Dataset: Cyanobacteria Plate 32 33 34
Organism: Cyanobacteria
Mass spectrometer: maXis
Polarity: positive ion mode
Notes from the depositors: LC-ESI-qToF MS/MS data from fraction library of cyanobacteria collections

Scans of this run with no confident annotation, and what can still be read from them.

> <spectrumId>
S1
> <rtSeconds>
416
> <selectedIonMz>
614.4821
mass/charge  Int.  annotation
131.0762  24
133.0864  221  C6H13O3+
134.0921  60
149.0970  61  C10H13O+
177.1099  75
221.1375  48  C10H21O5+
265.1662  48  C12H25O6+
268.2199  26
283.1784  33
327.2033  33
360.2358  26
371.2307  26
415.2549  720  C18H39O10+ loss of C13H29N
416.2580  180
417.2581  33
546.3915  34
597.4542  71  C31H65O10+ loss of NH3
598.4617  34
599.4589  35
611.3052  95
612.3056  149
614.4829  999  C31H68NO10+ (precursor)
$$$$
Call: Likely formula C31H64O10 ([M+NH4]+, ion C31H68NO10+). A better scan would help confirm this.
Structure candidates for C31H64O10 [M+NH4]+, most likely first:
CCCCCCCCCCCCCOCCOCCOCCOCCOCCOCCOCCOCCOCCO, p=0.04
CCCCCCCC(CCCCC)OCCOCCOCCOCCOCCOCCOCCOCCOCCO, p=0.04
CCCCCCCCCCCC(C)OCCOCCOCCOCCOCCOCCOCCOCCOCCO (in silico), p=0.03
not listed, p=0.89

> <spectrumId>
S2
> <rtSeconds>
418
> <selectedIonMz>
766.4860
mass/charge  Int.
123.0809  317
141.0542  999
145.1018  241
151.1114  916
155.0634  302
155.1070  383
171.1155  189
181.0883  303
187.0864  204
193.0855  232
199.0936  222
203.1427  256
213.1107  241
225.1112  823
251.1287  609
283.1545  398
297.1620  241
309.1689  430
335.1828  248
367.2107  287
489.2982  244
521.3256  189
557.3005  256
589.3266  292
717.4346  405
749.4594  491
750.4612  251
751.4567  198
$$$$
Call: Precursor loses NH3 to 749.4594. Small ions: 155.1070 C9H15O2+, 145.1018 C11H13+, 123.0809 C8H11O+.

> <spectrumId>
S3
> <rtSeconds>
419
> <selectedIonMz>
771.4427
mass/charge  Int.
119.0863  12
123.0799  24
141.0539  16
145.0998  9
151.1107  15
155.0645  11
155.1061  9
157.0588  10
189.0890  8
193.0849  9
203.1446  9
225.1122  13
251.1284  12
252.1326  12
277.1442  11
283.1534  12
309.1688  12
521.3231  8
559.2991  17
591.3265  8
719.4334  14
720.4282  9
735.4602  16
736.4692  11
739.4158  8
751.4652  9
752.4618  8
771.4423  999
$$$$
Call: Precursor loses CH4O to 739.4158. Small ions: 119.0863 C9H11+.

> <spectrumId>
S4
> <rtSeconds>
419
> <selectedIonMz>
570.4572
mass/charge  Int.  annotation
131.0681  20
133.0854  194  C6H13O3+
134.0888  13
177.1109  156  C8H17O4+
178.1147  32
221.1366  35
239.1509  25
265.1644  32
283.1747  22
309.1877  15
327.1982  89
371.2286  999  C16H35O9+ loss of C13H29N
371.3069  17
372.2291  176
372.3161  20
373.2322  50
480.2446  13
549.3461  17
553.4318  104  C29H61O9+ loss of NH3
554.4360  22
567.2843  94
568.2853  58
570.4573  739  C29H64NO9+ (precursor)
$$$$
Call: Likely formula C29H60O9 ([M+NH4]+, ion C29H64NO9+). A better scan would help confirm this.
Structure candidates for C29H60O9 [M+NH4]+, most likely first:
CCCCCCCCCCCC(C)OCCOCCOCCOCCOCCOCCOCCOCCO, p=0.19
CCCCCCCCCCCCCOCCOCCOCCOCCOCCOCCOCCOCCO, p=0.05
not listed, p=0.76

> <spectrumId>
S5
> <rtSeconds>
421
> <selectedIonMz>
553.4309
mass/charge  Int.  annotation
105.0680  49
133.0858  280  C6H13O3+
134.0907  36
175.0933  27
177.1120  281  C8H17O4+
178.1149  53
179.1250  12
201.2180  15
221.1381  120  C10H21O5+
239.1502  32
265.1611  40
266.1625  25
283.1739  50  C12H27O7+
309.1866  38
327.1997  94  C14H31O8+
328.2054  13
371.2276  999  C16H35O9+ loss of C13H26
372.2304  265
373.2347  27
551.3571  12
$$$$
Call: Best ion formula, uncertain: C29H61O9+.
Structure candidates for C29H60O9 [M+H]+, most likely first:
CCCCCCCCCCCC(C)OCCOCCOCCOCCOCCOCCOCCOCCO, p=0.22
not listed, p=0.78

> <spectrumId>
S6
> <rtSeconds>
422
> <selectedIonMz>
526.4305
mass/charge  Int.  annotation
133.0861  127
134.0898  11
177.1111  101
178.1147  22
183.2146  20
221.1383  39
239.1498  25
265.1631  11
283.1759  33
327.2012  999  C14H31O8+ loss of C13H29N
328.2054  194
329.2059  35
509.4023  50  C27H57O8+ loss of NH3
510.4091  38
526.4302  346  C27H60NO8+ (precursor)
$$$$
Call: Likely formula C27H56O8 ([M+NH4]+, ion C27H60NO8+).
Structure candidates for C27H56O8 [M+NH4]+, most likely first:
CCCCCCCCCCCC(C)OCCOCCOCCOCCOCCOCCOCCO (in silico), p=0.07
CCCCC(CCCC)(CCCC)OCCOCCOCCOCCOCCOCCOCCO, p=0.03
CCCCCCC(CCCCCC)OCCOCCOCCOCCOCCOCCOCCO (in silico), p=0.03
CCCCCCCCCCC(CC)OCCOCCOCCOCCOCCOCCOCCO (in silico), p=0.03
not listed, p=0.84

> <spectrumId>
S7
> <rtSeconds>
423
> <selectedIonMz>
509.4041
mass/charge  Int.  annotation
131.0707  20
133.0852  339
133.1147  22
134.0887  21
177.1121  244
178.1173  50
183.2098  17
221.1380  63
222.1381  13
239.1497  72  C10H23O6+
240.1488  21
265.1605  23
283.1716  123
284.1772  21
309.1886  21
327.2007  999  C14H31O8+ loss of C13H26
328.2054  194
328.2744  15
329.2077  50
507.3556  18
$$$$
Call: Likely formula C27H56O8 ([M+H]+, ion C27H57O8+).
Structure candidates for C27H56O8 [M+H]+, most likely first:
CCCCC(CCCC)(CCCC)OCCOCCOCCOCCOCCOCCOCCO, p=0.10
CCCCCCCCCCCC(C)OCCOCCOCCOCCOCCOCCOCCO (in silico), p=0.08
CCCCCCCC(CCCCC)OCCOCCOCCOCCOCCOCCOCCO, p=0.06
not listed, p=0.76

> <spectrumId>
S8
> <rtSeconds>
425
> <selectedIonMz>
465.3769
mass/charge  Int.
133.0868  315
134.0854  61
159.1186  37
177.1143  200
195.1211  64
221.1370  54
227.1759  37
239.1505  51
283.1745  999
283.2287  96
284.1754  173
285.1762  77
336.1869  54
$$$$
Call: Small ions: 133.0868 C6H13O3+. Commonly read as 133.0868 (polyethylene glycol unit), though other structures fit. Formula candidates: C25H53O7+, score 0.08.

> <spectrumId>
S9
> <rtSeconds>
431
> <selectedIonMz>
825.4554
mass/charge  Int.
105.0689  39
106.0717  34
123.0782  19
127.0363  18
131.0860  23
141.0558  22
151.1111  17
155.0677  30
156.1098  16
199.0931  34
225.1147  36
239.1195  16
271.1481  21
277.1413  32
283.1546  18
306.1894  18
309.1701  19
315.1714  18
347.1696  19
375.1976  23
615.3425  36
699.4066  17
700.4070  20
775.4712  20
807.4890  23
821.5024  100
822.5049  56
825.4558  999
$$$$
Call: Small ions: 131.0860 C10H11+.

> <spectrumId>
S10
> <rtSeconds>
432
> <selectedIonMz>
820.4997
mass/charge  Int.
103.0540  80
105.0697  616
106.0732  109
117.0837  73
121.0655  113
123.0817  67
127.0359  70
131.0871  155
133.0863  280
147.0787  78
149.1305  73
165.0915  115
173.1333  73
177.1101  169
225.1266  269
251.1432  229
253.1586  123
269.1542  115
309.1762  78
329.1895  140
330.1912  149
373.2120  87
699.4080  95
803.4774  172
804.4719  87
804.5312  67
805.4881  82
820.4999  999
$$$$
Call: Small ions: 173.1333 C13H17+, 133.0863 C6H13O3+, 121.0655 C8H9O+, 105.0697 C8H9+, 103.0540 C8H7+. Commonly read as 133.0863 (polyethylene glycol unit), though other structures fit.

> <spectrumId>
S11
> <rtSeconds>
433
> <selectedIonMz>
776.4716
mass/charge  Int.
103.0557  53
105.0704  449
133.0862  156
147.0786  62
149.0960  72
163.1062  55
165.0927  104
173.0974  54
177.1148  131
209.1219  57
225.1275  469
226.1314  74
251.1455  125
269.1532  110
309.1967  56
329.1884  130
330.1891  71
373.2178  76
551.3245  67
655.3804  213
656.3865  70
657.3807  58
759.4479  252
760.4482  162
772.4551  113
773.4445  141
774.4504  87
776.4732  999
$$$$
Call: Small ions: 133.0862 C6H13O3+, 105.0704 C8H9+. Commonly read as 133.0862 (polyethylene glycol unit), though other structures fit.

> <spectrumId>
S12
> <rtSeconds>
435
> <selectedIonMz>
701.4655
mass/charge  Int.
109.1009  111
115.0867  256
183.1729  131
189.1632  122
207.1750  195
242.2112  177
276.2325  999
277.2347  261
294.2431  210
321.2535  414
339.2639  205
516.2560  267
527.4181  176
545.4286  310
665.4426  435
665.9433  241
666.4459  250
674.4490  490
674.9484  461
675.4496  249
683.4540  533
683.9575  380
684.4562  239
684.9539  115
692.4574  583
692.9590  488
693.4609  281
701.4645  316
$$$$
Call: Precursor loses H2O to 683.4540, 2 H2O to 665.4426. Small ions: 115.0867 C5H11N2O+, 109.1009 C8H13+.

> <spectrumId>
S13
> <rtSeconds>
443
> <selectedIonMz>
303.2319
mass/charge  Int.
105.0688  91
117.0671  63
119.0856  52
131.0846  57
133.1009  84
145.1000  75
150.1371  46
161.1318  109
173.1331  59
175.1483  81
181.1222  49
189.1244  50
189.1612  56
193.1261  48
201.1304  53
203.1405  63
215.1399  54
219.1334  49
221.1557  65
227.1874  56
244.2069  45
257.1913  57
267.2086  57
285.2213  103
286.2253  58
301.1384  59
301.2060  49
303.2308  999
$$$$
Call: The ion is C20H31O2+.

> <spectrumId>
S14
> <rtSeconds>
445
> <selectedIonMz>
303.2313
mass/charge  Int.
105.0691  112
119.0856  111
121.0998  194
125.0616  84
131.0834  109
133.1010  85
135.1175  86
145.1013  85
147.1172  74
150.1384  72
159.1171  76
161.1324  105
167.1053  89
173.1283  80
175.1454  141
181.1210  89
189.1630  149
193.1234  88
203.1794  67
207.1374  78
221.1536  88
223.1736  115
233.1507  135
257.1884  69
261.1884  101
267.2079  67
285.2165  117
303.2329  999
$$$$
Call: The ion is C20H31O2+.

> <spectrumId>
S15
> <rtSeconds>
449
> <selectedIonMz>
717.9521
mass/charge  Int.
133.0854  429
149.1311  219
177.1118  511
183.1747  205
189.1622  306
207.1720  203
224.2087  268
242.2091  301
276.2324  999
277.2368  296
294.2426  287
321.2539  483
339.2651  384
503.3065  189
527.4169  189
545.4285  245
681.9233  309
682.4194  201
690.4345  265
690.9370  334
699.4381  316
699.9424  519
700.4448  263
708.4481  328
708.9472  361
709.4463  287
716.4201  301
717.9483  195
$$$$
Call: Precursor loses H2O to 699.9424, HCN to 690.9370.

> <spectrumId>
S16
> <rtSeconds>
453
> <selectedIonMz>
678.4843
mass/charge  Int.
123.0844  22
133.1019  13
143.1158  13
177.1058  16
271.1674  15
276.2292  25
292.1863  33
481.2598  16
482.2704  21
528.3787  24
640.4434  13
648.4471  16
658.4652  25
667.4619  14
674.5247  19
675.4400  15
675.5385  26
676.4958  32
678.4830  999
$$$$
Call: Best ion formula, uncertain: C37H70NNaO6P+. A better scan would help confirm this.

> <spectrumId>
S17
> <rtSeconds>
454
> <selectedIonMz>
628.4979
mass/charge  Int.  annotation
133.0862  247  C6H13O3+
134.0897  26
145.1040  24
175.1060  24
177.1125  66  C8H17O4+
221.1418  56
223.1496  23
265.1590  18
309.1862  34
313.2728  33
326.1936  26
327.1974  44
328.2064  47
353.2162  22
360.2311  21
371.2253  79  C16H35O9+
415.2536  999  C18H39O10+
416.2565  242
417.2607  44
599.3983  25
611.4747  57  C32H67O10+ loss of NH3
612.4760  55
625.2635  19
628.4998  919  C32H70NO10+ (precursor)
$$$$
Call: Likely formula C32H66O10 ([M+NH4]+, ion C32H70NO10+).
Structure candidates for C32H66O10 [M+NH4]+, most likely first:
CCCCCCCCCCCCCCOCCOCCOCCOCCOCCOCCOCCOCCOCCO, p=0.39
CCCCCCCCCCCCC(C)OCCOCCOCCOCCOCCOCCOCCOCCOCCO (in silico), p=0.04
not listed, p=0.57

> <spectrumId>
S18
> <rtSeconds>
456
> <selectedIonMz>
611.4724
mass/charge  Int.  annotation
115.0745  67  C6H11O2+
133.0865  329  C6H13O3+
159.1184  41
161.1333  38
167.0733  34
177.1112  377  C8H17O4+
178.1140  56
221.1380  226  C10H21O5+
239.1465  45
265.1628  116  C12H25O6+
309.1963  38
327.1956  85
353.2230  39
395.3630  146
415.2029  59
415.2537  999  C18H39O10+ loss of C14H28
416.2566  421
417.2568  51
418.2600  46
531.2387  40
549.2575  38
579.4108  46
609.2682  130
$$$$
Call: Best ion formula, uncertain: C32H67O10+. This ion alone may not settle the call.

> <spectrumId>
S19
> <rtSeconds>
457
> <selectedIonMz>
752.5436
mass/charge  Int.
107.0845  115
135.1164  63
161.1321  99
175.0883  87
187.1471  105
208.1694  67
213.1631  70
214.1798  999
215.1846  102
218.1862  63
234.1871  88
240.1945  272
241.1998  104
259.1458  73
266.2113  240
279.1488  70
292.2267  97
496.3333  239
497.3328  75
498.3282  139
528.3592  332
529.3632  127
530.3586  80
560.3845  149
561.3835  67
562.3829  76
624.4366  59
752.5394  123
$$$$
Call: Small ions: 161.1321 C12H17+, 135.1164 C10H15+.
